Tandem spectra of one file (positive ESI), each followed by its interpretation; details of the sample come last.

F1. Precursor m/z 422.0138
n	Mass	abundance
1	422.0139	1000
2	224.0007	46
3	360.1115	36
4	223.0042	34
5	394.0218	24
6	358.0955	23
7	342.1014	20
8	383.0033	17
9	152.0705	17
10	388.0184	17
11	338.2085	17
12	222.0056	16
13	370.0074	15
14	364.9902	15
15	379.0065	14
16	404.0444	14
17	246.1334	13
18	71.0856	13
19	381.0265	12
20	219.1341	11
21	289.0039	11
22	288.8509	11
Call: Low-mass fragments fit 152.0705 C8H10NO2+, 71.0856 C5H11+. No formula scored well. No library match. CE 20.

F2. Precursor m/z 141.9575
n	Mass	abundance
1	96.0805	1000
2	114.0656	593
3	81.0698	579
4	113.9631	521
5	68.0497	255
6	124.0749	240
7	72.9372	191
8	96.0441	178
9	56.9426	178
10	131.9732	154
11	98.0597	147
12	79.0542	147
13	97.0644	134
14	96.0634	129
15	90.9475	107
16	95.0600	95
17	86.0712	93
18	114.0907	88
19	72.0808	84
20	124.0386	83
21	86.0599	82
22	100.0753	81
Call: Mass differences fit CO to 113.9631. No formula scored well. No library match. CE 15.

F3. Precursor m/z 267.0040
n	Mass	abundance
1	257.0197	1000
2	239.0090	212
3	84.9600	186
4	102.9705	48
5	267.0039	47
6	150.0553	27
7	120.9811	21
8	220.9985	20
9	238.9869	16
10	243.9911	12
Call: Probably not a sample metabolite as such: calcium adduct ion, CaC7H7N4O5+. A better scan would help confirm this. Confidence 0.69. CE 25.

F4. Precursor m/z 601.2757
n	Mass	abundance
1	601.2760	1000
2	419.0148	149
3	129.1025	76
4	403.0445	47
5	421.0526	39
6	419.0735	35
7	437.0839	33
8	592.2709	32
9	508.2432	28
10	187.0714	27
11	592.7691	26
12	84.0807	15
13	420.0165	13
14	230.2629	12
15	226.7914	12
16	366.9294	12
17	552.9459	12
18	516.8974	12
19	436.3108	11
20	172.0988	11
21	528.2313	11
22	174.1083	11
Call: Low-mass fragments fit 129.1025 C6H13N2O+, 84.0807 C5H10N+. No formula scored well. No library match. CE 20.

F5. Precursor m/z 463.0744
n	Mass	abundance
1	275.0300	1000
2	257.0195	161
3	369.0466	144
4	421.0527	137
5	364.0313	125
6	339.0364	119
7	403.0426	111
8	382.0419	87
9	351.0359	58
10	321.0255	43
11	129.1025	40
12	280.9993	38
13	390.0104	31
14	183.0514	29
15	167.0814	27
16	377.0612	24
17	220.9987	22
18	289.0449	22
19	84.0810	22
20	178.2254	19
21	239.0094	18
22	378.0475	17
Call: Tentative formulas, best first: C19H19N4O6S2+, score 0.64. Top candidate: [M+H]+ of C19H18N4O6S2. Assuming C19H19N4O6S2+: assigned ions: 421.0527 C18H17N2O6S2+, 403.0426 C18H15N2O5S2+, 382.0419 C16H16NO6S2+, 369.0466 C16H17O6S2+, 364.0313 C16H14NO5S2+, 351.0359 C16H15O5S2+, 321.0255 C15H13O4S2+, 275.0300 C12H7N2O6+. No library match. CE 40.

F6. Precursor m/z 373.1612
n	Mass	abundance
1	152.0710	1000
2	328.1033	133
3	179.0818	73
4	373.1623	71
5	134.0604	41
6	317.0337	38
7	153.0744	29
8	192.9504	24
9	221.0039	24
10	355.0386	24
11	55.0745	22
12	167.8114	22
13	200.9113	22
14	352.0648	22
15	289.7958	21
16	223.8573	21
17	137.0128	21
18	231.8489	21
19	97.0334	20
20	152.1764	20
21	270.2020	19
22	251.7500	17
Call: Mass differences fit C2H7N to 328.1033. Low-mass fragments fit 152.0710 C8H10NO2+. Tentative formulas, best first: C16H25N2O8+, score 0.33. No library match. CE 20.

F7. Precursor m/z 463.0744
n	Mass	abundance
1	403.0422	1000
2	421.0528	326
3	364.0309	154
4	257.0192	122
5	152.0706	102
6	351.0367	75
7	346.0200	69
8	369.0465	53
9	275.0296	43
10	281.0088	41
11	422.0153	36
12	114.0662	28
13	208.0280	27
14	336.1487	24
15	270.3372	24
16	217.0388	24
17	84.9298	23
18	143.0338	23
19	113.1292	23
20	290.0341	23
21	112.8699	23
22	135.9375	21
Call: Low-mass fragments fit 152.0706 C8H10NO2+. Tentative formulas, best first: C19H19N4O6S2+, score 0.46. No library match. CE 30.

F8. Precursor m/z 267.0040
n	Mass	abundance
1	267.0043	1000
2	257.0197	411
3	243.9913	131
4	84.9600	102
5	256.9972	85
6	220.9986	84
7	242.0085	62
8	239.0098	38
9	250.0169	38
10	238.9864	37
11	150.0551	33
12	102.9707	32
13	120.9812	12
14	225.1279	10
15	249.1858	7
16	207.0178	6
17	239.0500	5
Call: Probably not a sample metabolite as such: calcium adduct ion, CaC7H7N4O5+. A better scan would help confirm this. Confidence 0.69. CE 10.

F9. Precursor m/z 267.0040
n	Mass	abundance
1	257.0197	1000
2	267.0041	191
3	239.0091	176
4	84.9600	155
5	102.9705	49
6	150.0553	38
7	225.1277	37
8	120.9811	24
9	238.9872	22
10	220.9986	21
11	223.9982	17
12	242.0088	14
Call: Probably not a sample metabolite as such: calcium adduct ion, CaC7H7N4O5+. A better scan would help confirm this. Confidence 0.69. CE 20.

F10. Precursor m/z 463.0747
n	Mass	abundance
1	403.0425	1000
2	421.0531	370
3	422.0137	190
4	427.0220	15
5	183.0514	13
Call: Tentative formulas, best first: C19H19N4O6S2+, score 0.43. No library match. CE 20.

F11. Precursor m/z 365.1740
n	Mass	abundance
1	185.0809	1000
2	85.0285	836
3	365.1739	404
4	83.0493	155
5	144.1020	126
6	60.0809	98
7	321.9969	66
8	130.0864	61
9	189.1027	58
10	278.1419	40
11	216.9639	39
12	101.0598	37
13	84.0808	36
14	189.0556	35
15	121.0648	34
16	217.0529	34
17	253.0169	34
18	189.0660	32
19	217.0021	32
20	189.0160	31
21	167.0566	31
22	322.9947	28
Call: Likely formula C15H28N2O6S ([M+H]+, ion C15H29N2O6S+). Confidence 0.70. CE 30.
Candidates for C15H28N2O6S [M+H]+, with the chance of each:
  CC(SCC(N)C(=O)O)C(C)C(=O)OC(CC(=O)[O-])C[N+](C)(C)C (in silico): 0.12
  other: 0.88
Assigned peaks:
  365.1739 precursor
  278.1419 C12H24NO4S+ (C3H5NO2 lost)
  189.1027 C11H13N2O+
  185.0809 C9H13O4+
  144.1020 C7H14NO2+
  130.0864 C6H12NO2+
  85.0285 C4H5O2+
  83.0493 C5H7O+
  60.0809 C3H10N+

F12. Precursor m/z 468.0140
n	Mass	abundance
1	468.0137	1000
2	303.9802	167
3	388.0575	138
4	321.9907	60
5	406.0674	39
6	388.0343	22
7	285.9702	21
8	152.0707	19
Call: Mass differences fit SO3 to 388.0575. Low-mass fragments fit 152.0707 C8H10NO2+. No formula scored well. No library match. CE 10.

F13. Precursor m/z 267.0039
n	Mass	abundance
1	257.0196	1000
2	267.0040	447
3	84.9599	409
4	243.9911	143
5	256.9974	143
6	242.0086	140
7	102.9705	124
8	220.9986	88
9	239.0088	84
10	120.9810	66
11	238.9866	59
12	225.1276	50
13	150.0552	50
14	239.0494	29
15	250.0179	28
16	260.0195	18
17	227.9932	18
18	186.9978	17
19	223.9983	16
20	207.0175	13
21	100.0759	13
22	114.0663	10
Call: Probably not a sample metabolite as such: calcium adduct ion, CaC7H7N4O5+. A better scan would help confirm this. Confidence 0.69. CE 15.

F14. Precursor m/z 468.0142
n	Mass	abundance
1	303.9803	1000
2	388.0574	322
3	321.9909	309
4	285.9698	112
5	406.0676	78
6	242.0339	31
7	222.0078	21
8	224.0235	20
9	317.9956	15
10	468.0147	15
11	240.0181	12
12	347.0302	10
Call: Mass differences fit SO3 to 388.0574. No formula scored well. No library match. CE 25.

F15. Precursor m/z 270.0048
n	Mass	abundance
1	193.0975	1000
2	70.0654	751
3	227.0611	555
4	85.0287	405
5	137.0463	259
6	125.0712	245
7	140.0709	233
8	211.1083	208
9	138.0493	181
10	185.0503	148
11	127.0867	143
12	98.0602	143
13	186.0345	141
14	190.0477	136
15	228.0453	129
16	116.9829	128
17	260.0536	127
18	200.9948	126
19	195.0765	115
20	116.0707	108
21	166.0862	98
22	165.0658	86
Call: Mass differences fit SO3 to 190.0477. No formula scored well. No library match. CE 40.

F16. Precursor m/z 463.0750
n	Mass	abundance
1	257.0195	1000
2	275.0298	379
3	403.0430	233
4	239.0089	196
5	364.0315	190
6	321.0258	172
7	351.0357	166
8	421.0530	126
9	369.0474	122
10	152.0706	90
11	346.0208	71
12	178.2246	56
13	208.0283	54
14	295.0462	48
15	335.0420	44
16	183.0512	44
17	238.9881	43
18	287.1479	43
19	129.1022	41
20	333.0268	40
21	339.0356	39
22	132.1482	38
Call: Low-mass fragments fit 152.0706 C8H10NO2+. Tentative formulas, best first: C19H19N4O6S2+, score 0.18. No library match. CE 40.

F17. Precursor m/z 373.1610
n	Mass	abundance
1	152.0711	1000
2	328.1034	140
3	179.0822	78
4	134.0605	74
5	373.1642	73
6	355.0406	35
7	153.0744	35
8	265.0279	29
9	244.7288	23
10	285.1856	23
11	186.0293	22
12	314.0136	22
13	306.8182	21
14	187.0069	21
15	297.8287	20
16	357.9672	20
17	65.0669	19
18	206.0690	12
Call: Tentative composition C16H25N2O8+. Confidence 0.62. CE 20.
Assigned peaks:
  373.1642 precursor
  328.1034 C14H18NO8+ (C2H7N lost)
  179.0822 C9H11N2O2+
  152.0711 C8H10NO2+
  134.0605 C8H8NO+

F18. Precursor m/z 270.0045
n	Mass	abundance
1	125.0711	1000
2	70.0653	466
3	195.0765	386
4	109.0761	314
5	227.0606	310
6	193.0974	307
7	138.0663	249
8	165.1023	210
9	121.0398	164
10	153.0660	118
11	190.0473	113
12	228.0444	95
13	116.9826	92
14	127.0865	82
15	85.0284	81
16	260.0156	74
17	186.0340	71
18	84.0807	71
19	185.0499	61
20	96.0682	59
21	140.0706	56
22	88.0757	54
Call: Mass differences fit SO3 to 190.0473. No formula scored well. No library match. CE 40.

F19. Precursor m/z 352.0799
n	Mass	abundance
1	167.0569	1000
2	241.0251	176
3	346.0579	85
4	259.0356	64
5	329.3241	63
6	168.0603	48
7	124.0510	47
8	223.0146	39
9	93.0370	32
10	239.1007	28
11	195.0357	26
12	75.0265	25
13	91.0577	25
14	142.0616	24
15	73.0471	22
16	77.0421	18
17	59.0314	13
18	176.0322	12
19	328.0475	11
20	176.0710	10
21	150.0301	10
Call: Reads as siloxane background ion. Confidence 0.95. CE 25.

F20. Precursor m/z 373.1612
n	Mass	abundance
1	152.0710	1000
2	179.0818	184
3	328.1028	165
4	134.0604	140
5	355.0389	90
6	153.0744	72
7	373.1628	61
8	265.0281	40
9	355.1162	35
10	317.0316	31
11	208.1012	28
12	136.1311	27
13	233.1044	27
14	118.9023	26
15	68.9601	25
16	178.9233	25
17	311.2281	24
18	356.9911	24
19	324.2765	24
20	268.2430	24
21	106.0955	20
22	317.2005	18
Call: Mass differences fit C2H7N to 328.1028. Low-mass fragments fit 152.0710 C8H10NO2+. Tentative formulas, best first: C16H25N2O8+, score 0.36. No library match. CE 20.

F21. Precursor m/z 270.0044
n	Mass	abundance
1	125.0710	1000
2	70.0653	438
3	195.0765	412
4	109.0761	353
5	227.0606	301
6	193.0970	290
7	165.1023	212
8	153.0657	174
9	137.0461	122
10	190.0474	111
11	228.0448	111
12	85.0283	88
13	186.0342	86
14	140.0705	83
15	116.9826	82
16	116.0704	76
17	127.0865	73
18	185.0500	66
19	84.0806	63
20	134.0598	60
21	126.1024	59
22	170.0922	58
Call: Mass differences fit SO3 to 190.0474. Low-mass fragments fit 137.0461 C5H5N4O+. No formula scored well. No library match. CE 40.

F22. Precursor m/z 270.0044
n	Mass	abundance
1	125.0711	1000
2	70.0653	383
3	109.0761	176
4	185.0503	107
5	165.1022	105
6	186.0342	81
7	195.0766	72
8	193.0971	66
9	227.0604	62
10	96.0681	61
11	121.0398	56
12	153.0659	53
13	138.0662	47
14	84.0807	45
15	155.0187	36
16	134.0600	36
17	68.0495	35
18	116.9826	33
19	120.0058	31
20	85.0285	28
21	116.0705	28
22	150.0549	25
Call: No formula scored well. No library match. CE 50.

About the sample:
Source given for the study: Homo sapiens
Study: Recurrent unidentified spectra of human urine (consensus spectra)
